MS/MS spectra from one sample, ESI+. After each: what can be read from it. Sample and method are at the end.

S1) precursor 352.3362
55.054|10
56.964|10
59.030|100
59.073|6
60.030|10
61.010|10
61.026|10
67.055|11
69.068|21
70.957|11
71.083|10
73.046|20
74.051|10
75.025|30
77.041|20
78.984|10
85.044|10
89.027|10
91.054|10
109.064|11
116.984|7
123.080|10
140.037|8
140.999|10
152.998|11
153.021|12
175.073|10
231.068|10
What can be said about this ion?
Small ions: 123.080 C8H11O+, 91.054 C7H7+, 67.055 C5H7+, 55.054 C4H7+. No confident formula. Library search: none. Eluted at 24.5 min.

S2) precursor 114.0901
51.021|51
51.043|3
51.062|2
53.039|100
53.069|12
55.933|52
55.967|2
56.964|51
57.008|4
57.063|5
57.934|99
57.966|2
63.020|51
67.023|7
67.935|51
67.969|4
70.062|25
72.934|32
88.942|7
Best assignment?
Ion formula probably C6H12NO+. Some main peaks are unassigned, so the spectrum may be mixed. Eluted at 24.4 min.

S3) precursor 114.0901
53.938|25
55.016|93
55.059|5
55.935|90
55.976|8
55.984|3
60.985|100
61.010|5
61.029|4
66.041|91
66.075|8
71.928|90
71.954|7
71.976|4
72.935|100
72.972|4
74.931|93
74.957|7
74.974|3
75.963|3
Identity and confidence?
Ion formula C6H12NO+; adduct and structure open. A better scan would help confirm this. Some main peaks are unassigned, so the spectrum may be mixed. Eluted at 24.3 min.

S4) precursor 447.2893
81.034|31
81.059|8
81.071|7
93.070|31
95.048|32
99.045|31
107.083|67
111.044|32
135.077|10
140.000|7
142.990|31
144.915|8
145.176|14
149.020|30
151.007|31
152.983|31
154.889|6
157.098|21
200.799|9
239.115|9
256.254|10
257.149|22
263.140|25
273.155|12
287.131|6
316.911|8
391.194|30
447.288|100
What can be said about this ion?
Ion formula probably C21H44NaO8+. This ion alone may not settle the call. Eluted at 24.5 min.

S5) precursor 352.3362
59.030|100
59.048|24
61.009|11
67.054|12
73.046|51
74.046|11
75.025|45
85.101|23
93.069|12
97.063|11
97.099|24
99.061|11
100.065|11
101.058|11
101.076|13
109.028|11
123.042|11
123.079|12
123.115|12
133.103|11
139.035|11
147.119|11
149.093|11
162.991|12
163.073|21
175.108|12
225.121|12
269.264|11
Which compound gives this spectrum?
Small ions: 109.028 C6H5O2+, 93.069 C7H9+, 85.101 C6H13+, 67.054 C5H7+, 59.048 C3H7O+. No confident formula. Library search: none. Eluted at 24.5 min.

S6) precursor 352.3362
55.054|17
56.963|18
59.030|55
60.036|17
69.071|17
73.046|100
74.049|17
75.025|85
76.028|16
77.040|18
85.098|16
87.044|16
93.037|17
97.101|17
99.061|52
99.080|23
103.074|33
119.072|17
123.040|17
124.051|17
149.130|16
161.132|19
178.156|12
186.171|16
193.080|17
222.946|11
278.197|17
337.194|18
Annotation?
Small ions: 149.130 C11H17+, 99.080 C6H11O+, 97.101 C7H13+, 87.044 C4H7O2+, 55.054 C4H7+. No confident formula. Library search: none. Eluted at 24.6 min.

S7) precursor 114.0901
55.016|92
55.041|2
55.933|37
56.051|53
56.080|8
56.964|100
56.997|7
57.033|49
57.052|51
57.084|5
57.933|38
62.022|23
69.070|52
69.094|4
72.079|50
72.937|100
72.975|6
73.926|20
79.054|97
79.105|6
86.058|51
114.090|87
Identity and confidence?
Ion formula probably C6H12NO+. Some main peaks are unassigned, so the spectrum may be mixed. Eluted at 24.3 min.

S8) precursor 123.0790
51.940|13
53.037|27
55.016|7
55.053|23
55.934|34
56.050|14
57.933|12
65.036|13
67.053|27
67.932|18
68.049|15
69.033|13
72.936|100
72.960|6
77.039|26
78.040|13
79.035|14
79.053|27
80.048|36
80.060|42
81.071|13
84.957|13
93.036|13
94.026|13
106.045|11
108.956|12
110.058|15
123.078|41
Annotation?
Ion formula probably C8H11O+. Some main peaks are unassigned, so the spectrum may be mixed. Eluted at 24.6 min.

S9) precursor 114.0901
53.038|67 = C4H5+
53.059|4
53.069|4
55.056|68
55.085|9
55.934|32
55.955|3
57.076|11
57.934|41
67.053|42 = C5H7+
68.050|35 = C4H6N+
68.072|4
69.024|4
69.069|100 = C5H9+
70.939|32
71.085|64 = C5H11+
72.936|25
77.040|32
77.079|3
79.055|64 = C6H7+
79.104|7
81.056|25
What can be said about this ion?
Likely formula C6H11NO ([M+H]+, ion C6H12NO+). Eluted at 24.4 min.
Possible structures (probability): Caprolactam, OC1=NCCCCC1 as [M+H]+ (11%); Leucine, CC(C)CC(N)C(=O)O as [M+H-H2O]+ (4%); Cyclohexanone oxime, ON=C1CCCCC1 as [M+H]+ (3%); something else (82%)

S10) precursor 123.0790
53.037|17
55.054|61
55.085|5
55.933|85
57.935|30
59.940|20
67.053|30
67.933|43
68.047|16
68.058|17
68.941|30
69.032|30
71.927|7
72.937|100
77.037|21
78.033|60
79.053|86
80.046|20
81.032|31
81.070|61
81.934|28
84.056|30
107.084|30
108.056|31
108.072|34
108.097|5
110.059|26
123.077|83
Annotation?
Mass differences fit C2H2O to 81.070, C3H6 to 81.032, C2H6O to 77.037. Small ions: 107.084 C8H11+, 81.070 C6H9+, 79.053 C6H7+, 78.033 C5H4N+, 55.054 C4H7+. No confident formula. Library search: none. Eluted at 24.2 min.

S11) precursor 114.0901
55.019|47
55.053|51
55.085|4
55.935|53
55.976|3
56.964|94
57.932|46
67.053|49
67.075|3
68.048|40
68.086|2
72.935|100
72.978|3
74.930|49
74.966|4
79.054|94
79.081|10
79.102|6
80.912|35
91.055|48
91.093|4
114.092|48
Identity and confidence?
Ion formula C6H12NO+; adduct and structure open. A better scan would help confirm this. Some main peaks are unassigned, so the spectrum may be mixed. Eluted at 24.6 min.

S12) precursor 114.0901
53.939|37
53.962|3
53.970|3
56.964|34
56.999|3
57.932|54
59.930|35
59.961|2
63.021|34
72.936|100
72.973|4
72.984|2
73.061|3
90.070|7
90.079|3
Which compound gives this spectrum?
Ion formula probably C6H12NO+. Some main peaks are unassigned, so the spectrum may be mixed. Eluted at 24.6 min.

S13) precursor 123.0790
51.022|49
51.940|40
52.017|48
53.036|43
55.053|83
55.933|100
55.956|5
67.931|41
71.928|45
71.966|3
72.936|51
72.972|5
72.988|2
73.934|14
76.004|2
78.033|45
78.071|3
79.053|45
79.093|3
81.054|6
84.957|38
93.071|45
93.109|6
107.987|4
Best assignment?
Ion formula probably C8H11O+. A better scan would help confirm this. Some main peaks are unassigned, so the spectrum may be mixed. Eluted at 24.6 min.

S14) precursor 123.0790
51.022|58 = C4H3+
51.939|10
55.934|100
55.966|7
57.933|58
65.038|18 = C5H5+
72.063|5
72.934|21
77.038|92 = C6H5+
77.075|5
95.049|31 = C6H7O+
What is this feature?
Likely formula C8H10O ([M+H]+, ion C8H11O+). A better scan would help confirm this. Eluted at 24.2 min.

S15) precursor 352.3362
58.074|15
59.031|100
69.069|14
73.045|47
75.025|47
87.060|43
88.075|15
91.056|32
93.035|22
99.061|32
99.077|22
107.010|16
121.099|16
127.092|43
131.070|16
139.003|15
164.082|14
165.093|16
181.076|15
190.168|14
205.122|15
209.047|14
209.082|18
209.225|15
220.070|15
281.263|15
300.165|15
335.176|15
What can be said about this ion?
Small ions: 131.070 C6H11O3+, 88.075 C4H10NO+, 69.069 C5H9+. No confident formula. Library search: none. Eluted at 24.3 min.

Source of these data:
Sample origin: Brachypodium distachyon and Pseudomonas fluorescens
Acquired on: 6520 Quadrupole Time-of-Flight LC/MS
Sample: material: plant growth solution; strain: Bd21 and SBW25
Study: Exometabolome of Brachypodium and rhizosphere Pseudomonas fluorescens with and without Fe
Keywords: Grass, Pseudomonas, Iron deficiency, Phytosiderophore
